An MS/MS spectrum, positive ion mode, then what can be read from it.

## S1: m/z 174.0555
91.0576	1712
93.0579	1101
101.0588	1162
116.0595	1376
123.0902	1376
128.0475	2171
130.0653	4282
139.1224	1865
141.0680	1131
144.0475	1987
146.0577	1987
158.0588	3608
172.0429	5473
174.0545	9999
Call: Likely formula C10H7NO2 ([M+H]+, ion C10H8NO2+). tR 2.5 min.

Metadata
Organism or sample type: Mus musculus
Acquired on: maXis
Preparation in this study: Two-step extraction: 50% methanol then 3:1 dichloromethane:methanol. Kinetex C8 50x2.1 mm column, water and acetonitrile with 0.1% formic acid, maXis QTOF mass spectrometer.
Material: heart tissue
Health: uninfected control
Project: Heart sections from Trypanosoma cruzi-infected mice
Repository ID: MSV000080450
